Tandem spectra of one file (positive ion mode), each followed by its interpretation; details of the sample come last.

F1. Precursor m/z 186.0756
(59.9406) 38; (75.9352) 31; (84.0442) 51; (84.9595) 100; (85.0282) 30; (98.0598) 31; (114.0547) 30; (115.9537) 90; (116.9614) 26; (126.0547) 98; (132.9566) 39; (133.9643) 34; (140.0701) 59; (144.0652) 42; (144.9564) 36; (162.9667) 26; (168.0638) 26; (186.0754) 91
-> Composition C8H12NO4+; not identified further. It comes off at 7.4 min.

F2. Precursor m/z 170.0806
(55.9345) 10; (69.0334) 9 [C4H5O+]; (92.0492) 30 [C6H6N+ (loss of C2H6O3)]; (93.0570) 39 [C6H7N+•]; (96.0805) 9 [C6H10N+ (loss of C2H2O3)]; (107.9595) 33; (108.0441) 9 [C6H6NO+ (loss of C2H6O2)]; (110.0598) 18 [C6H8NO+ (loss of C2H4O2)]; (113.9634) 20; (124.0754) 23 [C7H10NO+ (loss of CH2O2)]; (128.0703) 10 [C6H10NO2+ (loss of C2H2O)]; (128.9504) 69; (128.9705) 9; (134.0596) 19 [C8H8NO+ (loss of 2 H2O)]; (142.0858) 15 [C7H12NO2+ (loss of CO)]; (146.9607) 15; (152.0701) 60 [C8H10NO2+ (loss of H2O)]; (170.0806) 100 [precursor]
-> Composition C8H12NO3+; not identified further. It comes off at 7.3 min.

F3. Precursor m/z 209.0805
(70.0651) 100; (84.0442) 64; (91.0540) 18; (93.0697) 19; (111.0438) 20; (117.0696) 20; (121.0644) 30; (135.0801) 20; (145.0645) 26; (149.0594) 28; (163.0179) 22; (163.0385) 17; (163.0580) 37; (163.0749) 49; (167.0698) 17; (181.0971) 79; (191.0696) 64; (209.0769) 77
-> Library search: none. No formula scored well. Precursor loses H2O to 191.0696, CH2O2 to 163.0749, C2H4O2 to 149.0594, CH2O2 + H2O to 145.0645. Fragments with one fitting formula: 167.0698 C9H11O3+, 135.0801 C9H11O+, 121.0644 C8H9O+, 117.0696 C9H9+, 111.0438 C6H7O2+, 93.0697 C7H9+, 91.0540 C7H7+, 84.0442 C4H6NO+, 70.0651 C4H8N+. It comes off at 7.1 min.

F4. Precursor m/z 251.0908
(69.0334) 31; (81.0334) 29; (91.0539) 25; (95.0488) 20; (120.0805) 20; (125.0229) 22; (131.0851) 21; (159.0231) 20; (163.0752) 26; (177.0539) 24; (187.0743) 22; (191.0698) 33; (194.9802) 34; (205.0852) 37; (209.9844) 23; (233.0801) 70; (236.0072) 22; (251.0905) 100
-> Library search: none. No formula scored well. Precursor loses H2O to 233.0801, CH2O2 to 205.0852, C2H4O2 to 191.0698, CH2O2 + H2O to 187.0743. Fragments with one fitting formula: 131.0851 C10H11+, 125.0229 C6H5O3+, 120.0805 C8H10N+, 95.0488 C6H7O+, 91.0539 C7H7+, 81.0334 C5H5O+, 69.0334 C4H5O+. It comes off at 7.1 min.

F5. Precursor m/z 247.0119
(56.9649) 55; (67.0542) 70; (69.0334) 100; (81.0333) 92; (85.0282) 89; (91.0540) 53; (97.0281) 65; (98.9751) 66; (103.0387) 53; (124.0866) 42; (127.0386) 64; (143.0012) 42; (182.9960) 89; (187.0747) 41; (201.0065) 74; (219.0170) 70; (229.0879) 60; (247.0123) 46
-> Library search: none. No formula scored well. Precursor loses CO to 219.0170, CH2O2 to 201.0065, CH2O2 + H2O to 182.9960. Fragments with one fitting formula: 127.0386 C6H7O3+, 103.0387 C4H7O3+, 97.0281 C5H5O2+, 85.0282 C4H5O2+, 81.0333 C5H5O+, 69.0334 C4H5O+, 67.0542 C5H7+. It comes off at 7.2 min.

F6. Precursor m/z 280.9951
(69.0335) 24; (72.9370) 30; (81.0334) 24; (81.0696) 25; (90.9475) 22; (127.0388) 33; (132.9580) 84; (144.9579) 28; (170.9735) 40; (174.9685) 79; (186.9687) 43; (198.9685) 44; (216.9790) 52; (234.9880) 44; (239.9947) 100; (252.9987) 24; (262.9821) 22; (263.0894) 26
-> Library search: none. No formula scored well. Precursor loses CH2O2 + H2O to 216.9790. Fragments with one fitting formula: 127.0388 C6H7O3+, 81.0334 C5H5O+, 69.0335 C4H5O+. It comes off at 7.2 min.

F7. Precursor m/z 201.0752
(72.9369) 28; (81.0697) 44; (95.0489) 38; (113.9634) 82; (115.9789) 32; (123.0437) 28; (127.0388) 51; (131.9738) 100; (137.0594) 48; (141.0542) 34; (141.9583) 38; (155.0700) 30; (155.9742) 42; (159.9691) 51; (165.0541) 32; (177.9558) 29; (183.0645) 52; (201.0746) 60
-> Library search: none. No formula scored well. Precursor loses H2O to 183.0645, 2 H2O to 165.0541, C2H4O2 to 141.0542, CH2O2 + H2O to 137.0594. Fragments with one fitting formula: 155.0700 C8H11O3+, 141.0542 C7H9O3+, 137.0594 C8H9O2+, 127.0388 C6H7O3+, 123.0437 C7H7O2+, 95.0489 C6H7O+, 81.0697 C6H9+. It comes off at 7.5 min.

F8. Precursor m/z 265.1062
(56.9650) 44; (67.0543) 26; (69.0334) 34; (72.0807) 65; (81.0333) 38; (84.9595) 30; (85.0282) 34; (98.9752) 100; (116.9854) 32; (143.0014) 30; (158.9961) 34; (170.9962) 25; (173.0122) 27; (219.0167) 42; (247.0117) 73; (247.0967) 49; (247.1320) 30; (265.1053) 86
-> Best ion formula, uncertain: C14H17O5+. It comes off at 7.1 min.

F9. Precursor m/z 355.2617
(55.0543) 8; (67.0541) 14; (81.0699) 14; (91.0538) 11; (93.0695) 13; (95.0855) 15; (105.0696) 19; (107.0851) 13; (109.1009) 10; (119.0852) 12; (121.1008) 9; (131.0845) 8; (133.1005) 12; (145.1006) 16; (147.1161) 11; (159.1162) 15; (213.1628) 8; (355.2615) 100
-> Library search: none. No formula scored well. Fragments with one fitting formula: 159.1162 C12H15+, 147.1161 C11H15+, 145.1006 C11H13+, 133.1005 C10H13+, 121.1008 C9H13+, 119.0852 C9H11+, 109.1009 C8H13+, 107.0851 C8H11+, 105.0696 C8H9+, 95.0855 C7H11+, 93.0695 C7H9+, 91.0538 C7H7+, 81.0699 C6H9+, 67.0541 C5H7+, 55.0543 C4H7+. It comes off at 7.4 min.

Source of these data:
Organism: Mus musculus
Mass spectrometer: Q Exactive
Material: stomach tissue
Method: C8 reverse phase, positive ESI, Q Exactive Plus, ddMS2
Data set: Mice GIMap Stomach Positive
